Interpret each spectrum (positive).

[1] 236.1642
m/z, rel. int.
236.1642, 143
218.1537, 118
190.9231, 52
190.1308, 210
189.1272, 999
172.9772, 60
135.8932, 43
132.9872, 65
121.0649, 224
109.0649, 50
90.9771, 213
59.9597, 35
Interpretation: [M+H]+ of C14H21NO2, probably N-Bisdesmethyl Tramadol, COc1cccc(C2(O)CCCCC2CN)c1. Estimated probability 0.78. Observed at 2.7 min.
Peaks:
  236.1642 = precursor
  218.1537 = C14H20NO+ (H2O lost)
  189.1272 = C13H17O+ (CH5NO lost)
  121.0649 = C8H9O+ (C6H13NO lost)
  109.0649 = C7H9O+ from *c1cccc(OC)c1
Possible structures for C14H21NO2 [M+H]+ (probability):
  0.78 N-Bisdesmethyl Tramadol, COc1cccc(C2(O)CCCCC2CN)c1
  0.22 not listed

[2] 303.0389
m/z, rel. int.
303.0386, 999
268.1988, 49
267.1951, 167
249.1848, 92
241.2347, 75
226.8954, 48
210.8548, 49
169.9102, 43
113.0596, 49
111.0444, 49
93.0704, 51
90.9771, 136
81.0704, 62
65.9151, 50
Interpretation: Fragments with one fitting formula: 113.0596 C6H9O2+, 111.0444 C6H7O2+, 93.0704 C7H9+, 81.0704 C6H9+. Observed at 4.3 min.

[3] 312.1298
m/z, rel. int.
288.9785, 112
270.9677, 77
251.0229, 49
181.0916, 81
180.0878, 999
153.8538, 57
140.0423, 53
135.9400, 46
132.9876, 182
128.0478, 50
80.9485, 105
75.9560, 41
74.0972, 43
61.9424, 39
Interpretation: Tentative composition C12H18N5O5+. Estimated probability 0.55. Observed at 0.7 min.
Peaks:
  180.0878 = C7H10N5O+ (C5H8O4 lost)
  132.9876 = C2HN2O5+ (C10H17N3 lost)
  74.0972 = C4H12N+
Possible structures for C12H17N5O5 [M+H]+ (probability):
  0.23 N2,N2-Dimethylguanosine, CN(C)c1nc2c(ncn2C2OC(CO)C(O)C2O)c(=O)[nH]1
  0.77 not listed

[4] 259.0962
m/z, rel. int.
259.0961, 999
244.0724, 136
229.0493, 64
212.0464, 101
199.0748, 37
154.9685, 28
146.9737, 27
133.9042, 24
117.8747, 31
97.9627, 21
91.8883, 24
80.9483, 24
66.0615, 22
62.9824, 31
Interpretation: C15H15O4+; most likely C15H14O4 as [M+H]+. No structure assigned. Estimated probability 0.84. Observed at 3.0 min.
Peaks:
  259.0961 = precursor
  244.0724 = C14H12O4+•
  229.0493 = C13H9O4+ (C2H6 lost)
  212.0464 = C13H8O3+•
  199.0748 = C13H11O2+ (C2H4O2 lost)
Possible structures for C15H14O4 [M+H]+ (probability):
  0.09 5-Methoxyseselin, COc1cc2c(c3oc(=O)ccc13)C=CC(C)(C)O2
  0.07 4a,10-dimethoxy-6H-benzo[c]chromen-2-one, COc1cccc2c1C1=CC(=O)C=CC1(OC)OC2
  0.05 Alloxanthoxyletin, COc1cc2oc(=O)ccc2c2c1C=CC(C)(C)O2
  0.04 5-methoxy-2,2-dimethylpyrano[3,2-h]chromen-9-one, COc1cc2ccc(=O)oc2c2c1C=CC(C)(C)O2
  0.03 Xanthoxyletin, COc1c2c(cc3oc(=O)ccc13)OC(C)(C)C=C2
  0.72 not listed

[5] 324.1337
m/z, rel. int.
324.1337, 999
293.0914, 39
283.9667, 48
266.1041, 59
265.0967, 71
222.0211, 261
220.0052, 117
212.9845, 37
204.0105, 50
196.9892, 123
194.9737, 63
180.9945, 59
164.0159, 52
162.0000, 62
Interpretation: Losses from the precursor: CH5N to 293.0914. Observed at 2.2 min.

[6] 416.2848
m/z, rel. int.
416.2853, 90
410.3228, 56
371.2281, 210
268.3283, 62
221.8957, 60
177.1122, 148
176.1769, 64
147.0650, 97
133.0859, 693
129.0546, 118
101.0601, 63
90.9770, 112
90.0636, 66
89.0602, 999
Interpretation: C18H42NO9+; most likely C18H38O9 as [M+NH4]+. No structure assigned. Estimated probability 0.80. Observed at 2.4 min.
Peaks:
  416.2853 = precursor
  371.2281 = C16H35O9+ (C2H7N lost)
  177.1122 = C8H17O4+
  147.0650 = C6H11O4+
  133.0859 = C6H13O3+
  129.0546 = C6H9O3+
  101.0601 = C5H9O2+
  89.0602 = C4H9O2+
Possible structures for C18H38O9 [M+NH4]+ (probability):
  0.41 3,6,9,12,15,18,21,24-octaoxahexacosan-1-ol, CCOCCOCCOCCOCCOCCOCCOCCOCCO
  0.59 not listed

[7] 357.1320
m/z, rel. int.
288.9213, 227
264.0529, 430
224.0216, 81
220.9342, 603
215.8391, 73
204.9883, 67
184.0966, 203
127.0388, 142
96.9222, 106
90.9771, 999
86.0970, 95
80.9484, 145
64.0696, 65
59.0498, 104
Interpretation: Tentative composition C12H25N2O8S+. Much of the strong signal is not assigned to this ion. Observed at 3.4 min.

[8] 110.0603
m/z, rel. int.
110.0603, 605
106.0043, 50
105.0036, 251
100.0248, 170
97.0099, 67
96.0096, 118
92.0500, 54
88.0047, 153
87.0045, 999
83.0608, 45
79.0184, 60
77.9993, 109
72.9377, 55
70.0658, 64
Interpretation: Tentative composition C6H8NO+. Possibly formed in the source. Much of the strong signal is not assigned to this ion. Observed at 0.8 min.

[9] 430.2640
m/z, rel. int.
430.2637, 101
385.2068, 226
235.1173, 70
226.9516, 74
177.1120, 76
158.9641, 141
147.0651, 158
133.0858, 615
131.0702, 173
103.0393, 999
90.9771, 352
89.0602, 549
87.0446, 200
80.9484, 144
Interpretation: Tentatively CCOC(=O)COCCOCCOCCOCCOCCOCCOCCO (C18H36O10, [M+NH4]+). Class: Carboxylic acids and derivatives. Estimated probability 0.65. Observed at 2.4 min.
Peaks:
  430.2637 = precursor
  385.2068 = C16H33O10+ (C2H7N lost)
  235.1173 = C10H19O6+ (C8H21NO4 lost)
  177.1120 = C8H17O4+
  147.0651 = C6H11O4+
  133.0858 = C6H13O3+
  131.0702 = C6H11O3+
  103.0393 = C4H7O3+
  89.0602 = C4H9O2+
  87.0446 = C4H7O2+
Possible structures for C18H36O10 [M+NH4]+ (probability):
  0.65 CCOC(=O)COCCOCCOCCOCCOCCOCCOCCO
  0.05 COC(=O)CCOCCOCCOCCOCCOCCOCCOCCO
  0.30 not listed

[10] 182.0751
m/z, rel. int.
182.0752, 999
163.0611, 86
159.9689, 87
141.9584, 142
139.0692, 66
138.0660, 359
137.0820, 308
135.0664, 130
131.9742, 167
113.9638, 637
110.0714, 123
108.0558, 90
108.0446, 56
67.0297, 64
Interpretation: Likely iron adduct ion: FeC9H18+. Estimated probability 0.54. Observed at 0.6 min.

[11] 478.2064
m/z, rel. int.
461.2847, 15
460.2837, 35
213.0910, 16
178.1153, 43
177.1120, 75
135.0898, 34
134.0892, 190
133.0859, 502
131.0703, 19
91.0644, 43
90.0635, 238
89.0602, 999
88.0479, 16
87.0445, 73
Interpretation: Ranked ion formulas (unconfirmed): C24H32NO9+ 0.64. Assuming C24H32NO9+: fragment formulas: 177.1120 C8H17O4+, 133.0859 C6H13O3+, 89.0602 C4H9O2+, 87.0445 C4H7O2+. Observed at 2.5 min.

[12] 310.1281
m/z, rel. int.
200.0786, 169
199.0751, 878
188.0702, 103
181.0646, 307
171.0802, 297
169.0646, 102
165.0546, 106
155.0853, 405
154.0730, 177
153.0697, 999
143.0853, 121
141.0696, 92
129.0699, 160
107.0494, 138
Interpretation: Tentative composition C15H20NO6+. Estimated probability 0.89. Observed at 2.9 min.
Peaks:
  199.0751 = C13H11O2+ (C2H9NO4 lost)
  188.0702 = C11H10NO2+ (C4H10O4 lost)
  181.0646 = C13H9O+ (C2H11NO5 lost)
  171.0802 = C12H11O+ (C3H9NO5 lost)
  169.0646 = C12H9O+ (C3H11NO5 lost)
  165.0546 = C9H9O3+ (C6H11NO3 lost)
  155.0853 = C12H11+ (C3H9NO6 lost)
  153.0697 = C12H9+ (C3H11NO6 lost)
  143.0853 = C11H11+ (C4H9NO6 lost)
  141.0696 = C11H9+ (C4H11NO6 lost)
  129.0699 = C10H9+ (C5H11NO6 lost)
  107.0494 = C7H7O+

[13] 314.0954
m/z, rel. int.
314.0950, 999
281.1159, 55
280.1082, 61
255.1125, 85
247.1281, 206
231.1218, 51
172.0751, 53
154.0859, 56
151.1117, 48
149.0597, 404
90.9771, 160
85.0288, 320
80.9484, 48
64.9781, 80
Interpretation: Losses from the precursor: H2S to 280.1082. Fragments with one fitting formula: 85.0288 C4H5O2+. Observed at 3.8 min.

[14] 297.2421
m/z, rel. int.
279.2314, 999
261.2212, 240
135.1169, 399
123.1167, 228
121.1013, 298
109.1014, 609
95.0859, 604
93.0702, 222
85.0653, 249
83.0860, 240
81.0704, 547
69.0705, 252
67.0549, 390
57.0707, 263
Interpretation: A weak lead: FA 18:2;O, C18H32O3, [M+H]+. Estimated probability 0.54. Observed at 4.8 min.
Peaks:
  279.2314 = C18H31O2+ (H2O lost)
  261.2212 = C18H29O+ (2 H2O lost)
  135.1169 = C10H15+ (C8H18O3 lost)
  123.1167 = C9H15+ (C9H18O3 lost)
  121.1013 = C9H13+ (C9H20O3 lost)
  109.1014 = C8H13+ (C10H20O3 lost)
  95.0859 = C7H11+
  93.0702 = C7H9+
  85.0653 = C5H9O+
  83.0860 = C6H11+
  81.0704 = C6H9+
  69.0705 = C5H9+
  67.0549 = C5H7+
  57.0707 = C4H9+

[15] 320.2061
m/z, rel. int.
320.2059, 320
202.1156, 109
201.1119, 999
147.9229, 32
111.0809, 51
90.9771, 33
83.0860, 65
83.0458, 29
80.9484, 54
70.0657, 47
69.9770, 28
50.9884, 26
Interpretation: Ranked ion formulas (unconfirmed): C15H30NO6+ 0.59. Assuming C15H30NO6+: assigned ions: 201.1119 C10H17O4+, 111.0809 C7H11O+, 83.0860 C6H11+, 70.0657 C4H8N+. Observed at 2.2 min.

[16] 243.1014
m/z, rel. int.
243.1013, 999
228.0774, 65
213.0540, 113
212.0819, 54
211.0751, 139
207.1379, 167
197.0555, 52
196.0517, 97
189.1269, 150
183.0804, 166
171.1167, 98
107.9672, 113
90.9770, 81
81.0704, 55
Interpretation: Tentative composition C15H15O3+. Estimated probability 0.65. Observed at 3.2 min.
Peaks:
  243.1013 = precursor
  228.0774 = C14H12O3+•
  213.0540 = C13H9O3+ (C2H6 lost)
  211.0751 = C14H11O2+ (CH4O lost)
  196.0517 = C13H8O2+•
  183.0804 = C13H11O+ (C2H4O2 lost)
  171.1167 = C13H15+ (C2O3 lost)
  81.0704 = C6H9+ (C9H6O3 lost)

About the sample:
Species: Homo sapiens
Mass spectrometer: Q Exactive
Run details: material: blood plasma
Title: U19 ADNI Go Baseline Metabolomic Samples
